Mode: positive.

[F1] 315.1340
315.1339	57	C17H19N2O4+ (precursor)
297.1228	69	C17H17N2O3+
287.1386	59	C16H19N2O3+
269.1281	38	C16H17N2O2+
256.1202	4
255.1125	90	C15H15N2O2+
253.1331	10	C16H17N2O+
241.1335	6	C15H17N2O+
240.0886	5
227.1176	100	C14H15N2O+
226.1086	5	C11H16NO4+
225.1026	4	C14H13N2O+
213.1023	5	C13H13N2O+
212.0941	17	C13H12N2O+•
211.0862	8	C13H11N2O+
210.0915	8	C14H12NO+
199.1231	21	C13H15N2+
184.0986	7
182.0965	6	C13H12N+
149.0597	14	C9H9O2+
134.0602	7	C8H8NO+
105.0338	7	C7H5O+
-> [M+H]+ of C17H18N2O4; a weak lead is C=CC1=C(C)C(=O)NC1=Cc1[nH]c(C=O)c(CCC(=O)O)c1C or something close to it. Class: Tetrapyrroles and derivatives. Elutes at 149 s.
Structure candidates for C17H18N2O4 [M+H]+, most likely first: C=CC1=C(C)C(=O)NC1=Cc1[nH]c(C=O)c(CCC(=O)O)c1C 41%; C=CC1=C(C)C(=Cc2[nH]c(C=O)c(CCC(=O)O)c2C)NC1=O 23%; something else 36%

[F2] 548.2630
548.2585	28	C25H43NO10P+ (precursor)
530.2504	16	C25H41NO9P+
469.1984	23	C23H34O8P+
407.2423	100	C23H35O6+
389.2321	29
315.1951	23
297.1841	17
184.0732	23	C5H15NO4P+
133.0650	12	C9H9O+
129.1021	11
129.0548	18	C6H9O3+
105.0703	14	C8H9+
98.9844	13	H4O4P+
91.0546	16	C7H7+
86.0968	24	C5H12N+
84.0813	25	C5H10N+
84.0449	11	C4H6NO+
81.0704	14	C6H9+
79.0548	12	C6H7+
71.0861	20	C5H11+
70.0658	23	C4H8N+
55.0186	14	C3H3O+
-> Tentative composition C25H43NO10P+. Elutes at 149 s.

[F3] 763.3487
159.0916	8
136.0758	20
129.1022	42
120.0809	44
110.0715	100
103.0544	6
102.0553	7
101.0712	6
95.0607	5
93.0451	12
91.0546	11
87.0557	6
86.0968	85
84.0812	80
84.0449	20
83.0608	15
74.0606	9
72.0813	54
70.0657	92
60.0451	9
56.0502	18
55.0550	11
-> Small ions: 159.0916 C10H11N2+, 120.0809 C8H10N+, 110.0715 C5H8N3+, 103.0544 C8H7+, 102.0553 C4H8NO2+, 101.0712 C4H9N2O+, 95.0607 C5H7N2+, 93.0451 C5H5N2+, 91.0546 C7H7+, 87.0557 C3H7N2O+, 86.0968 C5H12N+, 84.0812 C5H10N+, 84.0449 C4H6NO+, 83.0608 C4H7N2+, 74.0606 C3H8NO+, 72.0813 C4H10N+, 70.0657 C4H8N+, 60.0451 C2H6NO+, 56.0502 C3H6N+, 55.0550 C4H7+. Possible markers: 120.0809 (phenylalanine immonium), 110.0715 (histidine immonium), 86.0968 (leucine or isoleucine immonium). Elutes at 149 s.

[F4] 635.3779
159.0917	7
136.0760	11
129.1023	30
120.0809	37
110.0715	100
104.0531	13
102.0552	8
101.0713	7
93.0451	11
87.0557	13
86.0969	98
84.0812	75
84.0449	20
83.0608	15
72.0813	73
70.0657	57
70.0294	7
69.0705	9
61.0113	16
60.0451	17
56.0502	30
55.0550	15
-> Small ions: 159.0917 C10H11N2+, 120.0809 C8H10N+, 110.0715 C5H8N3+, 102.0552 C4H8NO2+, 101.0713 C4H9N2O+, 93.0451 C5H5N2+, 87.0557 C3H7N2O+, 86.0969 C5H12N+, 84.0812 C5H10N+, 84.0449 C4H6NO+, 83.0608 C4H7N2+, 72.0813 C4H10N+, 70.0657 C4H8N+, 70.0294 C3H4NO+, 69.0705 C5H9+, 60.0451 C2H6NO+, 56.0502 C3H6N+, 55.0550 C4H7+. Possible markers: 120.0809 (phenylalanine immonium), 110.0715 (histidine immonium), 84.0812 (lysine or pipecolate immonium). Elutes at 149 s.

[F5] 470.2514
470.2504	30	C20H41NO9P+ (precursor)
452.2392	5
285.1684	3
184.0732	100	C5H15NO4P+
184.0489	2
130.0500	3
124.9998	22	C2H6O4P+
110.0715	3
104.1073	64	C5H14NO+
98.9846	3
95.0856	2
93.0701	3
86.0968	50	C5H12N+
84.0812	4
84.0448	4	C4H6NO+
72.0812	3
71.0736	4
70.0656	7	C4H8N+
69.0704	3
60.0815	14	C3H10N+
-> A weak lead: LPC 12:1;O2, C20H40NO9P, [M+H]+. Elutes at 150 s.

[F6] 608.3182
608.3200	20	C28H51NO11P+ (precursor)
590.3098	4	C28H49NO10P+
184.0733	100	C5H15NO4P+
136.0758	4
129.1023	7
124.9998	28	C2H6O4P+
120.0809	8	C8H10N+
110.0715	8
104.1073	53	C5H14NO+
98.9843	4	H4O4P+
91.0545	3
86.0968	59	C5H12N+
84.0813	14	C5H10N+
84.0448	7	C4H6NO+
81.0704	2
72.0813	9	C4H10N+
71.0735	4
70.0657	15	C4H8N+
60.0815	10	C3H10N+
56.0502	6	C3H6N+
55.0549	3
-> Tentative composition C28H51NO11P+. This ion alone may not settle the call. Elutes at 150 s.

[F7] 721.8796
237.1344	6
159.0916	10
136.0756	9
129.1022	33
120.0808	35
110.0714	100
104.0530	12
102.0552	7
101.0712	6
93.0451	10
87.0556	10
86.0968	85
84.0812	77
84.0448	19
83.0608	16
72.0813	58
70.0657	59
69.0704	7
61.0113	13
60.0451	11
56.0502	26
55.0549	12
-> Small ions: 159.0916 C10H11N2+, 120.0808 C8H10N+, 110.0714 C5H8N3+, 102.0552 C4H8NO2+, 101.0712 C4H9N2O+, 93.0451 C5H5N2+, 87.0556 C3H7N2O+, 86.0968 C5H12N+, 84.0812 C5H10N+, 84.0448 C4H6NO+, 83.0608 C4H7N2+, 72.0813 C4H10N+, 70.0657 C4H8N+, 69.0704 C5H9+, 60.0451 C2H6NO+, 56.0502 C3H6N+, 55.0549 C4H7+. Possible markers: 120.0808 (phenylalanine immonium), 110.0714 (histidine immonium), 86.0968 (leucine or isoleucine immonium). Elutes at 151 s.

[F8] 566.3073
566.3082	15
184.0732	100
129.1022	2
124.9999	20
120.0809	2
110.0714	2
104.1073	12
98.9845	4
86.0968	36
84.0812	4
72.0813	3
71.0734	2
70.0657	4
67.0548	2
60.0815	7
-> Small ions: 104.1073 C5H14NO+, 86.0968 C5H12N+, 60.0815 C3H10N+. Ranked ion formulas (unconfirmed): C31H45NNaO7+ (97% of fragment height). Elutes at 152 s.

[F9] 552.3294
552.3307	11	C26H51NO9P+ (precursor)
534.3201	7	C26H49NO8P+
184.0733	100	C5H15NO4P+
124.9999	22	C2H6O4P+
104.1073	27	C5H14NO+
98.9844	3
86.0968	36	C5H12N+
71.0735	3
60.0815	9	C3H10N+
-> A weak lead: LPC 18:2;O2, C26H50NO9P, [M+H]+. Elutes at 153 s.

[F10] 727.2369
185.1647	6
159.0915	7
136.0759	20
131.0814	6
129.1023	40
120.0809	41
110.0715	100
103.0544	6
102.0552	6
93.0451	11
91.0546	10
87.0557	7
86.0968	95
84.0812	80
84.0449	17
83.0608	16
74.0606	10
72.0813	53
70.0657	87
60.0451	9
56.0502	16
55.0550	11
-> Small ions: 159.0915 C10H11N2+, 131.0814 C5H11N2O2+, 120.0809 C8H10N+, 110.0715 C5H8N3+, 103.0544 C8H7+, 102.0552 C4H8NO2+, 93.0451 C5H5N2+, 91.0546 C7H7+, 87.0557 C3H7N2O+, 86.0968 C5H12N+, 84.0812 C5H10N+, 84.0449 C4H6NO+, 83.0608 C4H7N2+, 74.0606 C3H8NO+, 72.0813 C4H10N+, 70.0657 C4H8N+, 60.0451 C2H6NO+, 56.0502 C3H6N+, 55.0550 C4H7+. Possible markers: 120.0809 (phenylalanine immonium), 110.0715 (histidine immonium), 86.0968 (leucine or isoleucine immonium). Elutes at 153 s.

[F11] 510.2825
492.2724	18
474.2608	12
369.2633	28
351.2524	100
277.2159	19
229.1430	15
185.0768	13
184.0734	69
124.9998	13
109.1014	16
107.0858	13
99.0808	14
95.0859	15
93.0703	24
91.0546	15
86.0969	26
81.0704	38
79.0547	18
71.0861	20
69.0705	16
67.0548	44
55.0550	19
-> Ranked ion formulas (unconfirmed): C23H45NO9P+ (96% of fragment height). If right, neutral C23H44NO9P, [M+H]+. If C23H45NO9P+: fragment formulas: 492.2724 C23H43NO8P+, 474.2608 C23H41NO7P+, 369.2633 C21H37O5+, 351.2524 C21H35O4+, 277.2159 C18H29O2+, 229.1430 C12H21O4+, 184.0734 C5H15NO4P+, 124.9998 C2H6O4P+, 109.1014 C8H13+, 107.0858 C8H11+, 99.0808 C6H11O+, 95.0859 C7H11+, 93.0703 C7H9+, 91.0546 C7H7+, 86.0969 C5H12N+, 81.0704 C6H9+, 79.0547 C6H7+, 71.0861 C5H11+, 69.0705 C5H9+, 67.0548 C5H7+, 55.0550 C4H7+. Elutes at 153 s.

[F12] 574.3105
574.3145	57	C26H50NNaO9P+ (precursor)
556.2952	6
515.2379	75	C23H41NaO9P+
433.2581	13
391.2451	55	C21H36NaO5+
184.0733	80
146.9818	22	C2H5NaO4P+
124.9999	18
110.0716	7
105.0702	7	C8H9+
104.1073	100	C5H14NO+
93.0702	11	C7H9+
91.0547	13	C7H7+
86.0969	89	C5H12N+
84.0813	12	C5H10N+
81.0704	14	C6H9+
79.0547	11	C6H7+
71.0735	9
70.0658	14	C4H8N+
67.0548	13	C5H7+
60.0814	12	C3H10N+
55.0549	7	C4H7+
-> A weak lead: LPC 18:2;O2, C26H50NO9P, [M+Na]+. This scan alone may not settle the call. Elutes at 153 s.

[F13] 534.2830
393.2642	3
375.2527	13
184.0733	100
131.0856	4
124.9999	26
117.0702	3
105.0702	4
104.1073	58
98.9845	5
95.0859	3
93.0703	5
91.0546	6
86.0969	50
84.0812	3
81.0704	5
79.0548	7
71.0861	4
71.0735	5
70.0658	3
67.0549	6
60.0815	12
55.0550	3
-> Small ions: 104.1073 C5H14NO+, 93.0703 C7H9+, 91.0546 C7H7+, 86.0969 C5H12N+, 79.0548 C6H7+, 67.0549 C5H7+, 60.0815 C3H10N+. Possible markers: 104.1073 (choline). Ranked ion formulas (unconfirmed): C25H45NO9P+ (100% of fragment height). Elutes at 155 s.

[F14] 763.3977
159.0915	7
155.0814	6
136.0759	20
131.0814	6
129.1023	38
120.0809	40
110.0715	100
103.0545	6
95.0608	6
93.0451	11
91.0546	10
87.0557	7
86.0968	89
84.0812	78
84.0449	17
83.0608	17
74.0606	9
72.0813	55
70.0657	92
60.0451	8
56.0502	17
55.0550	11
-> Small ions: 159.0915 C10H11N2+, 131.0814 C5H11N2O2+, 120.0809 C8H10N+, 110.0715 C5H8N3+, 103.0545 C8H7+, 95.0608 C5H7N2+, 93.0451 C5H5N2+, 91.0546 C7H7+, 87.0557 C3H7N2O+, 86.0968 C5H12N+, 84.0812 C5H10N+, 84.0449 C4H6NO+, 83.0608 C4H7N2+, 74.0606 C3H8NO+, 72.0813 C4H10N+, 70.0657 C4H8N+, 60.0451 C2H6NO+, 56.0502 C3H6N+, 55.0550 C4H7+. Possible markers: 120.0809 (phenylalanine immonium), 110.0715 (histidine immonium), 86.0968 (leucine or isoleucine immonium). Elutes at 155 s.

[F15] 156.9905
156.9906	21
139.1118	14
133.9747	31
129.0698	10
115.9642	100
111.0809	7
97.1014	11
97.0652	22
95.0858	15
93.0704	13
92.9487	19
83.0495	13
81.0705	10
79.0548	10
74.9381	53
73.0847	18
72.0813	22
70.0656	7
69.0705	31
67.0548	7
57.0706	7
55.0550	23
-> Reads as inorganic or metal-containing ion. Elutes at 155 s.

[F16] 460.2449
319.2263	100	C20H31O3+
245.1898	35	C17H25O+
229.1948	11	C17H25+
227.1790	35	C17H23+
203.1794	19	C15H23+
184.0732	15	C5H15NO4P+
171.1168	12	C13H15+
161.1324	23	C12H17+
157.1011	22	C12H13+
133.1019	12	C10H13+
129.0700	12	C10H9+
129.0547	11	C6H9O3+
119.0857	37	C9H11+
105.0701	32	C8H9+
95.0859	17	C7H11+
93.0703	27	C7H9+
91.0546	46	C7H7+
86.0969	17	C5H12N+
81.0704	29	C6H9+
79.0548	25	C6H7+
67.0549	27	C5H7+
62.0607	34	C2H8NO+
-> Tentative composition C22H39NO7P+. Class: Glycerophospholipids. Elutes at 157 s.

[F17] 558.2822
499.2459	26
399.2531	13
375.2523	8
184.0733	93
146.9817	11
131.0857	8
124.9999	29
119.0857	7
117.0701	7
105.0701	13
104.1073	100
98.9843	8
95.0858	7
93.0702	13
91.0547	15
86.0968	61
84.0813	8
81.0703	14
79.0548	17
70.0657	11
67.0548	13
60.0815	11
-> Small ions: 131.0857 C10H11+, 119.0857 C9H11+, 117.0701 C9H9+, 105.0701 C8H9+, 104.1073 C5H14NO+, 95.0858 C7H11+, 93.0702 C7H9+, 91.0547 C7H7+, 86.0968 C5H12N+, 84.0813 C5H10N+, 81.0703 C6H9+, 79.0548 C6H7+, 70.0657 C4H8N+, 67.0548 C5H7+, 60.0815 C3H10N+. Possible markers: 104.1073 (choline), 91.0547 (benzyl or tropylium). Elutes at 157 s.

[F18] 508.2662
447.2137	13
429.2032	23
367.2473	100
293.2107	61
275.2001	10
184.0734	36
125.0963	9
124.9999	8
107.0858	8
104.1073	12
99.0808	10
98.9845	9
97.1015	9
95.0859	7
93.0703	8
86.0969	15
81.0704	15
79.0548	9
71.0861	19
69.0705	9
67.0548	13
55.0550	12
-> Small ions: 107.0858 C8H11+, 104.1073 C5H14NO+, 99.0808 C6H11O+, 97.1015 C7H13+, 95.0859 C7H11+, 93.0703 C7H9+, 86.0969 C5H12N+, 81.0704 C6H9+, 79.0548 C6H7+, 71.0861 C5H11+, 69.0705 C5H9+, 67.0548 C5H7+, 55.0550 C4H7+. Ranked ion formulas (unconfirmed): C23H43NO9P+ (100% of fragment height). Elutes at 157 s.

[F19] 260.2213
260.2217	39	C14H30NO3+ (precursor)
242.2111	67	C14H28NO2+
186.0759	5
185.1534	12	C11H21O2+
134.1176	100	C6H16NO2+
127.1119	5	C8H15O+
116.1072	76	C6H14NO+
109.1014	2
98.0968	98	C6H12N+
86.0968	3
81.0704	4	C6H9+
74.0607	3
70.0657	5	C4H8N+
67.0548	3
58.0657	3
57.0706	31	C4H9+
56.0502	6	C3H6N+
-> [M+H]+ of C14H29NO3; best candidate, uncertain: N,N-bis(2-hydroxypropyl)octanamide, CCCCCCCC(=O)N(CC(C)O)CC(C)O. Class: Fatty Acyls. Elutes at 158 s.
Structure candidates for C14H29NO3 [M+H]+, most likely first: N,N-bis(2-hydroxypropyl)octanamide, CCCCCCCC(=O)N(CC(C)O)CC(C)O 66%; something else 34%

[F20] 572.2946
572.2968	37	C26H48NNaO9P+ (precursor)
513.2223	62	C23H39NaO9P+
389.2295	24
184.0734	15
176.9924	2
146.9817	17	C2H5NaO4P+
125.0000	3
104.1073	100	C5H14NO+
93.0703	2
91.0547	2
86.0969	39	C5H12N+
81.0705	3
79.0548	3
71.0861	3
71.0735	5
70.0657	2
67.0548	4
60.0815	5	C3H10N+
57.0251	3
55.0550	3
-> Tentative composition C26H48NNaO9P+. Elutes at 158 s.

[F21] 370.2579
317.2107	82	C20H29O3+
299.2000	99	C20H27O2+
282.2786	30	C18H36NO+
281.1893	27	C20H25O+
233.1532	100
187.1481	33	C14H19+
173.1323	59	C13H17+
169.1010	32	C13H13+
163.0753	45	C10H11O2+
145.1012	37	C11H13+
131.0856	74	C10H11+
129.0699	28	C10H9+
119.0856	30	C9H11+
117.0701	67	C9H9+
105.0701	44	C8H9+
95.0859	28	C7H11+
93.0703	32	C7H9+
91.0546	48	C7H7+
81.0704	34	C6H9+
79.0548	36	C6H7+
72.0814	28
67.0548	41	C5H7+
-> Composition C20H36NO5+; not identified further. Class: Fatty Acyls. Elutes at 158 s.

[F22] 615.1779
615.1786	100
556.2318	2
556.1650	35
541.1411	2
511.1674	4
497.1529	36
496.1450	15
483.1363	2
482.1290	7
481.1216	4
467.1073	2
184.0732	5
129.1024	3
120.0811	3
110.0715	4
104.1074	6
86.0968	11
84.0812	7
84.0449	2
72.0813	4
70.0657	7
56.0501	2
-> Small ions: 120.0811 C8H10N+, 110.0715 C5H8N3+, 104.1074 C5H14NO+, 86.0968 C5H12N+, 84.0812 C5H10N+, 84.0449 C4H6NO+, 72.0813 C4H10N+, 70.0657 C4H8N+, 56.0501 C3H6N+. Possible markers: 104.1074 (choline), 84.0812 (lysine or pipecolate immonium), 70.0657 (proline immonium). Ranked ion formulas (unconfirmed): C25H27N8O11+ (97% of fragment height). Elutes at 158 s.

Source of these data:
Organism: Golden Syrian hamster
Instrument: Q Exactive Plus
Treatment: antibiotics
Health: infected with Leishmania donovani
Method: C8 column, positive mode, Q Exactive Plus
Material: spleen
Dataset: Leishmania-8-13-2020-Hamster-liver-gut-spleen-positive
